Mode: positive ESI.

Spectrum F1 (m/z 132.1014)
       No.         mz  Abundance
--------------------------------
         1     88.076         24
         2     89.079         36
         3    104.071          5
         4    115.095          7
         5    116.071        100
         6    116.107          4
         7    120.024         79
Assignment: Fragments with one fitting formula: 116.071 C5H10NO2+, 104.071 C4H10NO2+, 88.076 C4H10NO+. No formula scored well. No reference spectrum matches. tR 12.3 min.

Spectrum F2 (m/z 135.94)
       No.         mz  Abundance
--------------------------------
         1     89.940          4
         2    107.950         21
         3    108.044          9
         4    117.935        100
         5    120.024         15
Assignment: Likely inorganic or metal-containing ion. tR 11.4 min.

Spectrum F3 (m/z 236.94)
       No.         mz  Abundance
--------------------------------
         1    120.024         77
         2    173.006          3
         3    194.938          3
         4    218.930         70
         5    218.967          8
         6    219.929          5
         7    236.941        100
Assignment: Likely inorganic or metal-containing ion. tR 12.6 min.

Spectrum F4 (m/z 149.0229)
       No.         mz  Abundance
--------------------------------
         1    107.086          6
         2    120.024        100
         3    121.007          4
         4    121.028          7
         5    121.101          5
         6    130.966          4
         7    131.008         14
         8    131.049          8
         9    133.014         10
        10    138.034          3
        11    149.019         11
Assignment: No formula scored well. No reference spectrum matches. tR 11.5 min.

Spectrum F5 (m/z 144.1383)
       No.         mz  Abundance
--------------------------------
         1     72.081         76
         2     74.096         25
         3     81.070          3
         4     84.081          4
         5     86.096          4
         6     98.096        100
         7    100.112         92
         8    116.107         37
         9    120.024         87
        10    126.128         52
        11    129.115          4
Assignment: Fragments with one fitting formula: 126.128 C8H16N+, 100.112 C6H14N+, 98.096 C6H12N+, 74.096 C4H12N+, 72.081 C4H10N+. No formula scored well. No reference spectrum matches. tR 12.6 min.

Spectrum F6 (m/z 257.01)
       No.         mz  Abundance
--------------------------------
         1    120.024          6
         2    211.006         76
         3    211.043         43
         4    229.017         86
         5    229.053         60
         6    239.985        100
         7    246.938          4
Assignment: No formula scored well. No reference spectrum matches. tR 12.3 min.

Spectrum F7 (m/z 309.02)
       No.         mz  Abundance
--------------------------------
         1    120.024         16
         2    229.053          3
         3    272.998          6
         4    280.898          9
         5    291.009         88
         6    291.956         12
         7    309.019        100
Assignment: No formula scored well. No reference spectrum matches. tR 12.8 min.

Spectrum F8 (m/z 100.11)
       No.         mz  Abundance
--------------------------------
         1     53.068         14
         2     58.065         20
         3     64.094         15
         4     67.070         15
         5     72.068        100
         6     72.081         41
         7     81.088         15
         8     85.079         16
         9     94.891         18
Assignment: No formula scored well. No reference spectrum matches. tR 12.9 min.

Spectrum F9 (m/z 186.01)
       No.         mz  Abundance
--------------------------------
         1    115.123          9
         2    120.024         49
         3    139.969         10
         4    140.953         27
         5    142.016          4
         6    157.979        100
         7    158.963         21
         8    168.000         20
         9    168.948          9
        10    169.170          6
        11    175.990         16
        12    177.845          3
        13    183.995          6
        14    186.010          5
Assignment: No formula scored well. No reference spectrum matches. tR 13.1 min.

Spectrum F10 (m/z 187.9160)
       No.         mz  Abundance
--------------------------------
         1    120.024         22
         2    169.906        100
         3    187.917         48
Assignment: Likely inorganic or metal-containing ion. tR 11.5 min.

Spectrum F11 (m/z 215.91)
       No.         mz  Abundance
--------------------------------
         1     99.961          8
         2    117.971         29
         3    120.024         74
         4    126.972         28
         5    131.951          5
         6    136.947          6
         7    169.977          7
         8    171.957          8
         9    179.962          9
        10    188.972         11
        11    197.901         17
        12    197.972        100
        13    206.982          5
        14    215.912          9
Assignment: Likely inorganic or metal-containing ion. tR 11.4 min.

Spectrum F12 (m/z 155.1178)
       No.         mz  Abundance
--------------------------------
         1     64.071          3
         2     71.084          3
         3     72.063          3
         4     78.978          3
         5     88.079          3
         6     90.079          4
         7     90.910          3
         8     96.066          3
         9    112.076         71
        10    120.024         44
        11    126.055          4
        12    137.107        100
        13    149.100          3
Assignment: Fragments with one fitting formula: 137.107 C8H13N2+. No formula scored well. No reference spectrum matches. tR 13.2 min.

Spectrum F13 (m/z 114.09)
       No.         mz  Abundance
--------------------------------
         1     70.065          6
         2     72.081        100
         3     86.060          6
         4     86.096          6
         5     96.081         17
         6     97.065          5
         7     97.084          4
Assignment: Fragments with one fitting formula: 96.081 C6H10N+, 86.096 C5H12N+, 86.060 C4H8NO+, 72.081 C4H10N+, 70.065 C4H8N+. No formula scored well. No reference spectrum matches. tR 12.2 min.

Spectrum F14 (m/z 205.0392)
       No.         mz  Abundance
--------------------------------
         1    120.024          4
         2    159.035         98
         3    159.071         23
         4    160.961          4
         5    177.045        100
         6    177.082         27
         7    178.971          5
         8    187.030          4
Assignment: No formula scored well. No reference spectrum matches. tR 12.2 min.

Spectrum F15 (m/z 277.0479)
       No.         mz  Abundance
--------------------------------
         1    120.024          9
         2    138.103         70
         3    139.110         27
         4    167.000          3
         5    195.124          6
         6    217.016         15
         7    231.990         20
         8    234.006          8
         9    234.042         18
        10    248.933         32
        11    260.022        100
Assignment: No formula scored well. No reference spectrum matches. tR 12.5 min.

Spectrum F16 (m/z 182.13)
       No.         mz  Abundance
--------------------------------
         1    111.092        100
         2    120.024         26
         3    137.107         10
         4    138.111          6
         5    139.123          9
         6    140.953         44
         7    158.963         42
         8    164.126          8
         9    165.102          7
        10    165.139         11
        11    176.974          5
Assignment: Fragments with one fitting formula: 139.123 C8H15N2+, 137.107 C8H13N2+, 111.092 C6H11N2+. No formula scored well. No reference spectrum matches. tR 12.7 min.

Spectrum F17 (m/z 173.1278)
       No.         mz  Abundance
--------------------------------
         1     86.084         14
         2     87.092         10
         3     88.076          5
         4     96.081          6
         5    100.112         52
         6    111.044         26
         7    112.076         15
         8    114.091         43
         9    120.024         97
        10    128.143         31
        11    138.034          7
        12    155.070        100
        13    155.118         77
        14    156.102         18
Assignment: Fragments with one fitting formula: 100.112 C6H14N+, 96.081 C6H10N+, 87.092 C4H11N2+. No formula scored well. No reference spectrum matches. tR 12.3 min.

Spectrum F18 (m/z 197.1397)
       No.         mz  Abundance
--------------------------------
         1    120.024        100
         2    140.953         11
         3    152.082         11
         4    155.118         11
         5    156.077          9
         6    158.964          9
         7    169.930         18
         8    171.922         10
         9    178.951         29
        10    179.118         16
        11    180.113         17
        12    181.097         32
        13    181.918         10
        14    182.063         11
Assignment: Fragments with one fitting formula: 155.118 C8H15N2O+. No formula scored well. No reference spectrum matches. tR 12.8 min.

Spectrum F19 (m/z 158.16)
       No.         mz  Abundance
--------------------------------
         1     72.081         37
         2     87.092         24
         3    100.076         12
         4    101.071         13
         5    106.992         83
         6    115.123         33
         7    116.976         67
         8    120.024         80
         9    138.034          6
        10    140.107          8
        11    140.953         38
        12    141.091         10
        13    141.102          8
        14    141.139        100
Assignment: No formula scored well. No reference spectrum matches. tR 12.0 min.

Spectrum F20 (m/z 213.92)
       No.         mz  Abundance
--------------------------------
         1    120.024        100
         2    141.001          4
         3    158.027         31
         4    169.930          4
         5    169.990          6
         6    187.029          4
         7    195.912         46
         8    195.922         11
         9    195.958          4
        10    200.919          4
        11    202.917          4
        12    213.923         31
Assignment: Likely metal adduct ion. tR 11.7 min.

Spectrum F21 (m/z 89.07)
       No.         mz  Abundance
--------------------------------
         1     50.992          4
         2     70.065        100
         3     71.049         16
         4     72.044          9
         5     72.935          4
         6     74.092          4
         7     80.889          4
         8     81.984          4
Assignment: Fragments with one fitting formula: 72.044 C3H6NO+. No formula scored well. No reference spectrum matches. tR 12.0 min.

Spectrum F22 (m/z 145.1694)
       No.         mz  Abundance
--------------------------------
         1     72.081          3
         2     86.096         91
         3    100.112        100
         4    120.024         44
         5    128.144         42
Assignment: Fragments with one fitting formula: 128.144 C8H18N+, 100.112 C6H14N+, 86.096 C5H12N+. Often a marker: 86.096 (leucine or isoleucine immonium); isomers are possible. No formula scored well. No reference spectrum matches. tR 12.3 min.

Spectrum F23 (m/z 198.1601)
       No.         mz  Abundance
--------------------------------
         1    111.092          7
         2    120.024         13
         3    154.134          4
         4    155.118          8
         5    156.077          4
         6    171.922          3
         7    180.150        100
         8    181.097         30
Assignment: Fragments with one fitting formula: 111.092 C6H11N2+. No formula scored well. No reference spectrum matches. tR 12.5 min.

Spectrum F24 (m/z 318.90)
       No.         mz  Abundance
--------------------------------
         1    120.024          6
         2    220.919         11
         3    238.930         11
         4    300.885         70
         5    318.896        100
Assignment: Likely inorganic or metal-containing ion. tR 12.6 min.

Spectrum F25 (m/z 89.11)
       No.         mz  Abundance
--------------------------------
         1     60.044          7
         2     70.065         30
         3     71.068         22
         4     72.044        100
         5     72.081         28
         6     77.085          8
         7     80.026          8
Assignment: No formula scored well. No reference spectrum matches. tR 12.9 min.

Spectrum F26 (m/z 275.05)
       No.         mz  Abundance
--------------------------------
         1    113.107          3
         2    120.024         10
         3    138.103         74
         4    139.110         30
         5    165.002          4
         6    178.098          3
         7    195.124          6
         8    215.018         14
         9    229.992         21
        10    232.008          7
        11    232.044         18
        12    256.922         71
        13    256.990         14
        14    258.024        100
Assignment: No formula scored well. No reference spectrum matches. tR 12.5 min.

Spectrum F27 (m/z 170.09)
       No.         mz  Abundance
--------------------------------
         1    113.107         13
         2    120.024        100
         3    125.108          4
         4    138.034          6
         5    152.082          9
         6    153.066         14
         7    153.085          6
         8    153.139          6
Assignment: No formula scored well. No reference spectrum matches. tR 12.1 min.

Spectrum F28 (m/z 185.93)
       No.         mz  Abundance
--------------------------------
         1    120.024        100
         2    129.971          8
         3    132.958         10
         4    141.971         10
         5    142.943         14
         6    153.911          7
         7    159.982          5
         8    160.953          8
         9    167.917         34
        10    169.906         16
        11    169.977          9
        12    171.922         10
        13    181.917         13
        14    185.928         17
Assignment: Likely inorganic or metal-containing ion. tR 11.7 min.

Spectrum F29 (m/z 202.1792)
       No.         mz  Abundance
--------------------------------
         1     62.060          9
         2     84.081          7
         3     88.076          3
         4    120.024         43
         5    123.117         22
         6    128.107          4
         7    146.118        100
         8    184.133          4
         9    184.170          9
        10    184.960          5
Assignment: Fragments with one fitting formula: 84.081 C5H10N+, 62.060 C2H8NO+. No formula scored well. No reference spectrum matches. tR 12.4 min.

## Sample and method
Source given for the study: environmental samples
MS platform: LTQ Orbitrap Velos Pro
Treatment: DBNPA biocide
Microcosm type: biotic
Time: day 14
Setting: Laurel stream
Health: hydraulic fracturing impacted
Material: stream water
Data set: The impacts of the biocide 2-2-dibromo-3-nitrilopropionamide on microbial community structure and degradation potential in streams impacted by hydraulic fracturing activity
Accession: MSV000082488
